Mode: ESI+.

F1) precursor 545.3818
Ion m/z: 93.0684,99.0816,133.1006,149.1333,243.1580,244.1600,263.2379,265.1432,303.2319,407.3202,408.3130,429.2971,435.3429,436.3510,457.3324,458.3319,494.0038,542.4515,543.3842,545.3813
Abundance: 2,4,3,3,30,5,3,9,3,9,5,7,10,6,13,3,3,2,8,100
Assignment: The ion is C31H54NaO6+. Retention 635 s.

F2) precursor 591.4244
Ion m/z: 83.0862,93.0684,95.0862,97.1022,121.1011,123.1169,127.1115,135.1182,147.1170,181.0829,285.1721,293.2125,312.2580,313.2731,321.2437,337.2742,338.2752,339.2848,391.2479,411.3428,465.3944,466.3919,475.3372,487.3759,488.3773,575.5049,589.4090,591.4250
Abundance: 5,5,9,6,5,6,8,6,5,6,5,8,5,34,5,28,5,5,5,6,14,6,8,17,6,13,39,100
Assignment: Fragments with one fitting formula: 147.1170 C11H15+, 127.1115 C8H15O+, 123.1169 C9H15+, 121.1011 C9H13+. Retention 639 s.

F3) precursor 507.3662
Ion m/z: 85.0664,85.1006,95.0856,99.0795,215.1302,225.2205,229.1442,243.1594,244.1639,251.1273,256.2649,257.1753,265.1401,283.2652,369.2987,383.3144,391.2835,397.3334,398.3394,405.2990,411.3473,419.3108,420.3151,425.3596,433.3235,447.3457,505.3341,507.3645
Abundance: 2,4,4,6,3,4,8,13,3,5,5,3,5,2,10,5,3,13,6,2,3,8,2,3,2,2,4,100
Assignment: Precursor loses C2H4O2 to 447.3457. Fragments with one fitting formula: 95.0856 C7H11+. Retention 640 s.

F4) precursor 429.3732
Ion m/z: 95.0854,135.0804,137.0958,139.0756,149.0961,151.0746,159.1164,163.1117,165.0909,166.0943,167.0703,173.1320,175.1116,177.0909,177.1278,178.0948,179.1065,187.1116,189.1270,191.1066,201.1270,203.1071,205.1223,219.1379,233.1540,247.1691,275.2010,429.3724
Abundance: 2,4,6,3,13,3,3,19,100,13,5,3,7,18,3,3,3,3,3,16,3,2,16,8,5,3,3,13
ion: -,C9H11O+,C9H13O+,-,C10H13O+,-,-,C11H15O+,C10H13O2+,-,-,-,C12H15O+,C11H13O2+,-,-,-,-,-,C12H15O2+,-,-,C13H17O2+,C14H19O2+,C15H21O2+,-,-,C29H49O2+ (precursor)
Assignment: Ion C29H49O2+, likely [M+H]+ of C29H48O2; structure open. (p = 0.73). Retention 641 s.
Chance of each structure for C29H48O2 [M+H]+: 0.30 C=C(C)CCCC(C)CCCC(C)CCCC1(C)CCc2c(C)c(O)c(C)c(C)c2O1; 0.03 C=C(C)C(CCC(C)CCCC(C)C)CCC1(C)CCc2c(C)c(O)c(C)c(C)c2O1; 0.67 something else

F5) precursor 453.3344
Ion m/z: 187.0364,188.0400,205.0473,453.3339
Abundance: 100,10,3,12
ion: C9H8NaO3+,-,-,C28H46NaO3+ (precursor)
Assignment: Tentative composition C28H46NaO3+. (p = 0.58). Retention 641 s.
Chance of each structure for C28H46O3 [M+Na]+: 0.11 Cc1c(O)cc2c(c1C=O)OC(C)(CCCC(C)CCCC(C)CCCC(C)C)CC2; 0.10 Cc1cc(O)c(C=O)c2c1OC(C)(CCCC(C)CCCC(C)CCCC(C)C)CC2; 0.06 CC(=O)c1c(O)ccc2c1OC(C)(CCCC(C)CCCC(C)CCCC(C)C)CC2; 0.04 CC(=O)c1cc2c(cc1O)OC(C)(CCCC(C)CCCC(C)CCCC(C)C)CC2; 0.69 something else

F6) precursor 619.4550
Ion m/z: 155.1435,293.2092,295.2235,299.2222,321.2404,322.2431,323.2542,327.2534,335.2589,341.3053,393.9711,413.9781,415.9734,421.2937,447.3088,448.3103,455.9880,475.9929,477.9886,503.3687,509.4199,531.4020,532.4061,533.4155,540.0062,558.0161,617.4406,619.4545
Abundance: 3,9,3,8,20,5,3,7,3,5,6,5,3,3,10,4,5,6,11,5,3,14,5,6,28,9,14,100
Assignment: Ion C35H64NaO7+, likely [M+Na]+ of C35H64O7; structure open. Retention 643 s.

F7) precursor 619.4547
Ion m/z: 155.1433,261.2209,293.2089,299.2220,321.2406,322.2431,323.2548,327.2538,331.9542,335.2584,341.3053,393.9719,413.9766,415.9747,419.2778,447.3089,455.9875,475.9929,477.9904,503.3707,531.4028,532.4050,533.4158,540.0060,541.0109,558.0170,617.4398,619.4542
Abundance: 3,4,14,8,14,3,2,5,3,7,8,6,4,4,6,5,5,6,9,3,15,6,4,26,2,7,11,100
ion: C10H19O+,C18H29O+,C16H30NaO3+,C17H31O4+,C18H34NaO3+,-,C18H36NaO3+,C19H35O4+,-,C21H35O3+,C21H41O3+,-,-,-,C23H40NaO5+,C25H44NaO5+,-,-,-,C29H52NaO5+,-,-,C31H58NaO5+ (loss of C4H6O2),-,-,-,-,C35H64NaO7+ (precursor)
Assignment: Tentative composition C35H64NaO7+. (p = 0.58). Retention 644 s.

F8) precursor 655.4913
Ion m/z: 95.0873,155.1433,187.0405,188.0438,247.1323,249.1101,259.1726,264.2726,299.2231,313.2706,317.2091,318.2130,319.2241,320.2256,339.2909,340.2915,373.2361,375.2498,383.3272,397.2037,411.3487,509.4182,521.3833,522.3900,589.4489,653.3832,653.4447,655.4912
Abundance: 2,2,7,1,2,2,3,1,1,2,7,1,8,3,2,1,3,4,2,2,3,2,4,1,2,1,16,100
ion: -,C10H19O+,-,-,C15H19O3+,C12H18NaO4+,-,-,-,-,C18H30NaO3+,-,C18H32NaO3+,-,-,-,-,C21H36NaO4+,C25H44NaO+,-,-,C29H58NaO5+,C31H53O6+,-,-,-,-,C39H68NaO6+ (precursor)
Assignment: Tentative composition C39H68NaO6+. (p = 0.54). Retention 649 s.

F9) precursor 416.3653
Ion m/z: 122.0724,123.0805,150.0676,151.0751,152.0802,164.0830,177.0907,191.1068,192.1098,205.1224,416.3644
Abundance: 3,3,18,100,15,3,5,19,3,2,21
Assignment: Ranked ion formulas (unconfirmed): C24H51NO2P+ (score 0.13, explains 79%). Retention 653 s.

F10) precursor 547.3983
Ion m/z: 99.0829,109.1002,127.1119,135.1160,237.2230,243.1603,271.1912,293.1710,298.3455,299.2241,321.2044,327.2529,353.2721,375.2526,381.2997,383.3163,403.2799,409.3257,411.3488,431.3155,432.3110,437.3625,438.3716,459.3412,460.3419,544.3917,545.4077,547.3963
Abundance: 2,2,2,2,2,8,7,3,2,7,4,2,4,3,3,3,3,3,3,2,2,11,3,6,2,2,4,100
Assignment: The ion is C31H56NaO6+. A better scan would help confirm this. Retention 653 s.

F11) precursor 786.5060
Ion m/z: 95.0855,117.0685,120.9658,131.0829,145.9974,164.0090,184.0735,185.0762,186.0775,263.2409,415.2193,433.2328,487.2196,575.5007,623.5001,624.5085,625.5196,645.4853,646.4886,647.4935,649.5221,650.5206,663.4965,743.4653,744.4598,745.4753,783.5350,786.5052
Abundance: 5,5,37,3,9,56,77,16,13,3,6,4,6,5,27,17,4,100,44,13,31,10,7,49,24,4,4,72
ion: C7H11+,-,-,-,C2H6NNaO3P+,C2H8NNaO4P+,-,-,-,-,-,-,-,C35H68NaO4+,-,-,-,C41H66NaO4+,-,-,-,-,-,-,C40H68NNaO8P+ (loss of C3H6),C41H71NaO8P+ (loss of C2H3N),-,C43H74NNaO8P+ (precursor)
Assignment: The ion is C43H74NNaO8P+. (p = 0.98). Retention 655 s.

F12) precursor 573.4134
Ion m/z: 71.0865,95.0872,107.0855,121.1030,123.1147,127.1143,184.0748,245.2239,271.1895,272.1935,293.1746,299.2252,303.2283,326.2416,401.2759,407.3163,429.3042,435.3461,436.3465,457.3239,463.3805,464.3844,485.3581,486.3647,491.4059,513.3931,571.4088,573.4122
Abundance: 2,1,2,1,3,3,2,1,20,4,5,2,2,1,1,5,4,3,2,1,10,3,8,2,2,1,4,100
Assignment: Tentative composition C33H58NaO6+. Retention 659 s.

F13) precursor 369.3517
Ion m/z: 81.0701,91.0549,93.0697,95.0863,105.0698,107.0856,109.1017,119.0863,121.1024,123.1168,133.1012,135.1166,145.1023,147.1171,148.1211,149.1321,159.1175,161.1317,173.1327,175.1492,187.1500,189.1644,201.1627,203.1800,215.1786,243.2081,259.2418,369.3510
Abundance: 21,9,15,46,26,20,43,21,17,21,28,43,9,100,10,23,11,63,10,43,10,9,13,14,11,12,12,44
ion: C6H9+,C7H7+,C7H9+,C7H11+,C8H9+,C8H11+,C8H13+,C9H11+,-,C9H15+,C10H13+,C10H15+,-,C11H15+,-,C11H17+,C12H15+,C12H17+,C13H17+,-,-,C14H21+,-,C15H23+,C16H23+,-,C19H31+,C27H45+ (precursor)
Assignment: [M+H-2H2O]+ of C27H48O2; a weak lead is 5-beta-cholestan-3-beta,6-beta-diol, CC(C)CCCC(C)C1CCC2C3CC(O)C4CC(O)CCC4(C)C3CCC12C or something close to it. Likely class: Steroids and steroid derivatives. (p = 0.63). Retention 662 s.
Chance of each structure: 0.14 Cholestan-3-One, CC(C)CCCC(C)C1CCC2C3CCC4CC(=O)CCC4(C)C3CCC12C as [M+H-H2O]+; 0.05 5-beta-cholestan-3-beta,6-beta-diol, CC(C)CCCC(C)C1CCC2C3CC(O)C4CC(O)CCC4(C)C3CCC12C as [M+H-2H2O]+; 0.05 CC(C)CCCC(C)C1CCC2C3CCC4CC(O)CC(O)C4(C)C3CCC12C as [M+H-2H2O]+; 0.03 5alpha-Hydroxycholesterol, CC(C)CCCC(C)C1CCC2C3CCC4(O)CC(O)CCC4(C)C3CCC12C as [M+H-2H2O]+; 0.03 5beta-cholestane-3alpha,7alpha-diol, CC(C)CCCC(C)C1CCC2C3C(O)CC4CC(O)CCC4(C)C3CCC12C as [M+H-2H2O]+; 0.70 something else

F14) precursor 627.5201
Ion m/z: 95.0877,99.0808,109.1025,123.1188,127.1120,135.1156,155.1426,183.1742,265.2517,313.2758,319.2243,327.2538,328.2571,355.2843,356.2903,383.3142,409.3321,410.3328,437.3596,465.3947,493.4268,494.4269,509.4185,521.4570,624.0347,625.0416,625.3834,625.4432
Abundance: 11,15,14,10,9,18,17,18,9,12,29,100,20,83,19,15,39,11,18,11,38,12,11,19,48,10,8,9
ion: -,C6H11O+,-,-,C8H15O+,-,C10H19O+,C12H23O+,C18H33O+,-,-,C19H35O4+,-,C21H39O4+,-,C23H43O4+,C25H45O4+,-,-,C29H53O4+,C31H57O4+,-,C31H57O5+,C33H61O4+,-,-,-,-
Assignment: Tentative composition C37H71O7+. Retention 667 s.

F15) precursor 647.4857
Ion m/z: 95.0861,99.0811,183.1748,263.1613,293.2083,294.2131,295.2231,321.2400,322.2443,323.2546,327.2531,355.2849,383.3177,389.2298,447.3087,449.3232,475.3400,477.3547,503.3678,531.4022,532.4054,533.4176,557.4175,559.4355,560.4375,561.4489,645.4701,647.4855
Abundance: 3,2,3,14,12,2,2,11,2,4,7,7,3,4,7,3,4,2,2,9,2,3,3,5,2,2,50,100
ion: C7H11+,C6H11O+,C12H23O+,C14H24NaO3+,C16H30NaO3+,-,-,C18H34NaO3+,-,C18H36NaO3+,C19H35O4+,C21H39O4+,-,C21H34NaO5+,C25H44NaO5+,C25H46NaO5+,C27H48NaO5+,C27H50NaO5+,-,C31H56NaO5+,-,C31H58NaO5+,C33H58NaO5+ (loss of C4H10O2),C35H59O5+ (loss of C2H9NaO2),-,C33H62NaO5+ (loss of C4H6O2),-,C37H68NaO7+ (precursor)
Assignment: Tentative composition C37H68NaO7+. A better scan would help confirm this. (p = 0.75). Retention 667 s.

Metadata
Source given for the study: food metagenome
MS platform: maXis
Preparation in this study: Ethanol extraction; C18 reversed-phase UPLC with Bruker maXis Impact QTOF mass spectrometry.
Sample metadata: extract: ethanol; material: food; method: C18 RP-UPLC, Bruker maXis Impact QTOF
Study: ONR - Human Diet - QTOF
Tags: food
